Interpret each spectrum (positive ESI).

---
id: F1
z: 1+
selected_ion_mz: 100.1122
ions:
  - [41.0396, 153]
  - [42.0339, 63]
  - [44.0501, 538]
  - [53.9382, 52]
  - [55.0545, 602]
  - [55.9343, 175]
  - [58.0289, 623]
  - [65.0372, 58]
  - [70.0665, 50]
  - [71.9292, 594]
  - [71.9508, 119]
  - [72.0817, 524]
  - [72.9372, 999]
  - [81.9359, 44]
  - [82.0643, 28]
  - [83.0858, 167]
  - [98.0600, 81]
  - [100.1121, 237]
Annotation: Neutral losses: NH3 to 83.0858, C2H4 to 72.0817, C2H7N to 55.0545, C4H8 to 44.0501. C6H14N+; most likely C6H13N as [M+H]+. No structure assigned.

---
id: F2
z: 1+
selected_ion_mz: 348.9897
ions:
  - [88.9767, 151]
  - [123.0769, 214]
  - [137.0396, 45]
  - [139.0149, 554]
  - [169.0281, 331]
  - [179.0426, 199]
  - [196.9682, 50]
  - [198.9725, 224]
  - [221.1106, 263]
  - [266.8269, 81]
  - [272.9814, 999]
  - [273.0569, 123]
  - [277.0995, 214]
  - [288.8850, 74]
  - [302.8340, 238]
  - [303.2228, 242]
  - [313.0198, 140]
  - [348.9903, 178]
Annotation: Best ion formula, uncertain: C9H18Cl3NaO4P+.

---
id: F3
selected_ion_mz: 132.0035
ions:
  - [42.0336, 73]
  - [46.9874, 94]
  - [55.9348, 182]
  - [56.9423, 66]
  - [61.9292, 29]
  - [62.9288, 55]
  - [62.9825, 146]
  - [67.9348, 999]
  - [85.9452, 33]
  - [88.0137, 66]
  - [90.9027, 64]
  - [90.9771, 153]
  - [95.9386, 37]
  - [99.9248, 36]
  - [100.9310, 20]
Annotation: Likely inorganic or metal-containing ion.

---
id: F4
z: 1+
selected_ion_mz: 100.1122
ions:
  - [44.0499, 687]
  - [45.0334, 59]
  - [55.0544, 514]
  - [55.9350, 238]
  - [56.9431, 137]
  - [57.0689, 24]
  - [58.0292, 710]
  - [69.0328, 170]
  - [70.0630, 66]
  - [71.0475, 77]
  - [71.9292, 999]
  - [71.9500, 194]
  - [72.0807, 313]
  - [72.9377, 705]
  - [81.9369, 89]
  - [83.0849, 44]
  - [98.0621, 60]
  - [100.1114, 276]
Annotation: Neutral losses: C2H4 to 72.0807, C2H7N to 55.0544, C4H8 to 44.0499. C6H14N+; most likely C6H13N as [M+H]+. No structure assigned. Much of the strong signal is not assigned to this ion.

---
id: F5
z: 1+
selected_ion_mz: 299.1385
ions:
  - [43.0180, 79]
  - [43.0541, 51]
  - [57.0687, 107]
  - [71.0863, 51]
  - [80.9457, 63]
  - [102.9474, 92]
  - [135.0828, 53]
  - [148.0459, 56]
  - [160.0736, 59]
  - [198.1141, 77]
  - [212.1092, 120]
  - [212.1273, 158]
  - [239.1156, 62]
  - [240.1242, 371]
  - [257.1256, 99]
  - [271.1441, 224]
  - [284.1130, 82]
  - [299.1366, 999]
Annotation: Neutral losses: CO to 271.1441. Fragment formulas: 271.1441 C16H19N2O2+, 57.0687 C4H9+, 43.0541 C3H7+, 43.0180 C2H3O+. C17H19N2O3+; most likely C17H18N2O3 as [M+H]+. No structure assigned.

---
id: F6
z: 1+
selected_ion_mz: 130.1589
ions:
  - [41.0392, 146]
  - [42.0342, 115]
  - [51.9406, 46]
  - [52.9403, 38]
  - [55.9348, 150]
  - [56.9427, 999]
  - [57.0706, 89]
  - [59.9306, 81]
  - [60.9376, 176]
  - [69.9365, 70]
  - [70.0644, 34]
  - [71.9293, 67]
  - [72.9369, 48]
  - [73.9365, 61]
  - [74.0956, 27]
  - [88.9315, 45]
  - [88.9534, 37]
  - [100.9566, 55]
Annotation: Ion formula C8H20N+; adduct and structure open. Possibly formed in the source. Much of the strong signal is not assigned to this ion.

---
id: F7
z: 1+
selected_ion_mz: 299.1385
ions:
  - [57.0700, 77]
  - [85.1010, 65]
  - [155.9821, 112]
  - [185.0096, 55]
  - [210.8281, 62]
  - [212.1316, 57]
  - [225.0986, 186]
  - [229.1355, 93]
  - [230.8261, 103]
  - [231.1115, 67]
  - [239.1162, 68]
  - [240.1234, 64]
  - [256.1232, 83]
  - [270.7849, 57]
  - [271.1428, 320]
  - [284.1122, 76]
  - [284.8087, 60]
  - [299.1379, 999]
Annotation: Neutral losses: CO to 271.1428, C2H4O2 to 239.1162. Best ion formula, uncertain: C17H19N2O3+.

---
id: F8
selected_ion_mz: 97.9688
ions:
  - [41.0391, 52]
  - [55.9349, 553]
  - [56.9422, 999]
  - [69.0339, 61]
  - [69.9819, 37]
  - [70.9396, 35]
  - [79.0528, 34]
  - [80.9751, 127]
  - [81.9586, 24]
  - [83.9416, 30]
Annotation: Likely inorganic or metal-containing ion.

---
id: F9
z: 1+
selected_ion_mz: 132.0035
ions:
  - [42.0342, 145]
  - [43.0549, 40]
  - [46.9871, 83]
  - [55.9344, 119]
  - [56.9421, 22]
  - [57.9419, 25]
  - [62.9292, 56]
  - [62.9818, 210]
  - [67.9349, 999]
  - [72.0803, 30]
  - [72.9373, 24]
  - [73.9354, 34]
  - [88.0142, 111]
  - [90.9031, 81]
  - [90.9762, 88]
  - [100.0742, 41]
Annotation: Likely inorganic or metal-containing ion.

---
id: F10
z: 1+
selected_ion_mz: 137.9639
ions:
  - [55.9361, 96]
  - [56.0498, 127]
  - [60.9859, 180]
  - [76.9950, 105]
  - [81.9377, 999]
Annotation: Likely inorganic or metal-containing ion.

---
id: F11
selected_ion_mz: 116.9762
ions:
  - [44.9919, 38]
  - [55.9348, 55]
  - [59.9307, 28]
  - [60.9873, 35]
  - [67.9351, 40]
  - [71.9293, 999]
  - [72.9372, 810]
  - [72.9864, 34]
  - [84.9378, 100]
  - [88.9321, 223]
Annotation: Likely inorganic or metal-containing ion.

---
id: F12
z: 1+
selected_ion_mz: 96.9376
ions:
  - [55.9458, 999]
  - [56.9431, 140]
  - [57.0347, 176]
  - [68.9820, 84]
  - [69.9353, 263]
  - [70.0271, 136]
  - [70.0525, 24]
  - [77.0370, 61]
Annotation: Likely inorganic or metal-containing ion.

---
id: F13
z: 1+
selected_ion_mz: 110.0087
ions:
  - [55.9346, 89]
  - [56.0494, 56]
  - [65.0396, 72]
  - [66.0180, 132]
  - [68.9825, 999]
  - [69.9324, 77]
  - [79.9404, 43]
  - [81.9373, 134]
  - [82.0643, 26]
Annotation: Likely inorganic or metal-containing ion.

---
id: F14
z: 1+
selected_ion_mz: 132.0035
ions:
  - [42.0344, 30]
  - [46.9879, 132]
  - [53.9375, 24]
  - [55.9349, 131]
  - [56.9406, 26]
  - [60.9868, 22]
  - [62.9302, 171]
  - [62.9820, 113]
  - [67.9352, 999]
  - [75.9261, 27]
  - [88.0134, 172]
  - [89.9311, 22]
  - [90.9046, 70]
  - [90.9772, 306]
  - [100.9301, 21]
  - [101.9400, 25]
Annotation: Likely inorganic or metal-containing ion.

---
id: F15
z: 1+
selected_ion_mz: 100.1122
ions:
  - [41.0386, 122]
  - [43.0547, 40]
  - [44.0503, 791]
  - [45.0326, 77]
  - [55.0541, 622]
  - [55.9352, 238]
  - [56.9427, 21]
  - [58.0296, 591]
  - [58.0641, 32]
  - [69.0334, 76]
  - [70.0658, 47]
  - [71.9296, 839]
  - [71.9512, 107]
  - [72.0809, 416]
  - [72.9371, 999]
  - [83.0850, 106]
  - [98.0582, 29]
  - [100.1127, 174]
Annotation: Neutral losses: C2H4 to 72.0809, C2H7N to 55.0541, C4H8 to 44.0503, C3H9N to 41.0386. C6H14N+; most likely C6H13N as [M+H]+. No structure assigned.

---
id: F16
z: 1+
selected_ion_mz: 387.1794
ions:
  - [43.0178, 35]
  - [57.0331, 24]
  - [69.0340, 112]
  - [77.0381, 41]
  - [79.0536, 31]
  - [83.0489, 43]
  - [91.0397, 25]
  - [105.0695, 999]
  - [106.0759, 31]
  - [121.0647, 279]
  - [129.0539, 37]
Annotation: C22H27O6+; most likely C22H26O6 as [M+H]+. No structure assigned.
Ranked candidates for C22H26O6 [M+H]+: Cc1ccc(C2OC3COC(c4ccc(C)cc4)OC3C(C(O)CO)O2)cc1: 0.34; Cc1ccccc1C1(C)OC2COC(c3ccccc3)OC2C(C(O)CO)O1: 0.11; Cc1ccc(C2OCC(C(O)C(O)C3COC(c4ccc(C)cc4)O3)O2)cc1: 0.06; CC1(c2ccccc2)OC2COC(C)(c3ccccc3)OC2C(C(O)CO)O1: 0.05; Cc1ccc(C2OCC(C3OC(c4ccc(C)cc4)OC3C(O)CO)O2)cc1: 0.04; something else: 0.40

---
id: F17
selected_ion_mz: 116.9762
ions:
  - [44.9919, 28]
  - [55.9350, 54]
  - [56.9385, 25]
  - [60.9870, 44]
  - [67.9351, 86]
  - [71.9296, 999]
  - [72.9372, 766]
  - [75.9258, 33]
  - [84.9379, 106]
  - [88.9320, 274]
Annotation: Likely inorganic or metal-containing ion.

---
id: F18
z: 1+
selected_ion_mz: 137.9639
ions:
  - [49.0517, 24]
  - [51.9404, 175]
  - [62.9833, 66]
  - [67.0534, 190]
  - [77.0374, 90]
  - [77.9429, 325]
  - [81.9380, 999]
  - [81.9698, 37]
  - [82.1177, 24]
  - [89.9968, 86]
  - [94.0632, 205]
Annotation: Neutral losses: C2H4O2 to 77.9429. No formula scored well. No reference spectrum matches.

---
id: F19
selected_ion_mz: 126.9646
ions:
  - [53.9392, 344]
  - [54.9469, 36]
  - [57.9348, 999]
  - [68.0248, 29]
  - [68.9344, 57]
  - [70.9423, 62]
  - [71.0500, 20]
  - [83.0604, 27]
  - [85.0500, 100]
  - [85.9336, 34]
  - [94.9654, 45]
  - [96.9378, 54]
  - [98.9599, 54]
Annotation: Likely inorganic or metal-containing ion.

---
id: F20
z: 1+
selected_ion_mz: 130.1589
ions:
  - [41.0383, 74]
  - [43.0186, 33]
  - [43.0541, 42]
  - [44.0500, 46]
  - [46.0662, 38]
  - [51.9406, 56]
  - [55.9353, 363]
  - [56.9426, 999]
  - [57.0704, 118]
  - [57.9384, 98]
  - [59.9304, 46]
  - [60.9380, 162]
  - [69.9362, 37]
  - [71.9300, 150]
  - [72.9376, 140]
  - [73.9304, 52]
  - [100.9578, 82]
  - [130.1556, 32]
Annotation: Ion formula C8H20N+; adduct and structure open. Possibly formed in the source. Much of the strong signal is not assigned to this ion.

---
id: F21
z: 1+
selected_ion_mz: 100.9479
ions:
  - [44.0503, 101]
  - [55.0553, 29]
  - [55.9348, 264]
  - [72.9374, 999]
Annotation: Likely inorganic or metal-containing ion.

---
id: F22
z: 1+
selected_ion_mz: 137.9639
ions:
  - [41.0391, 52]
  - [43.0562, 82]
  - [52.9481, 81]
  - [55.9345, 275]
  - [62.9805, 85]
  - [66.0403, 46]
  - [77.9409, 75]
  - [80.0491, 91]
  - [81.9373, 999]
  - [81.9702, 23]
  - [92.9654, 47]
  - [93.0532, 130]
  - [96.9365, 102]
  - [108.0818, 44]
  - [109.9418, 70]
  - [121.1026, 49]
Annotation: Likely inorganic or metal-containing ion.

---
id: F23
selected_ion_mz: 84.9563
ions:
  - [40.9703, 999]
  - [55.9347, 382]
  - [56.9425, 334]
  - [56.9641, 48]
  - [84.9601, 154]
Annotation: Likely inorganic or metal-containing ion.

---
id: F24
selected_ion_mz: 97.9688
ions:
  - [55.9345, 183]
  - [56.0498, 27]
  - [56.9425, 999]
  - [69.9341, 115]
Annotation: Likely inorganic or metal-containing ion.

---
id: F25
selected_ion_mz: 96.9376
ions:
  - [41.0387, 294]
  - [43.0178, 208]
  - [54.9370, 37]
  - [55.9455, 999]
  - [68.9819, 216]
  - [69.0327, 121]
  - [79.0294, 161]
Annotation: Likely inorganic or metal-containing ion.

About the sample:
Species: Homo sapiens
Acquired on: 6545 Q-TOF LC/MS
Study: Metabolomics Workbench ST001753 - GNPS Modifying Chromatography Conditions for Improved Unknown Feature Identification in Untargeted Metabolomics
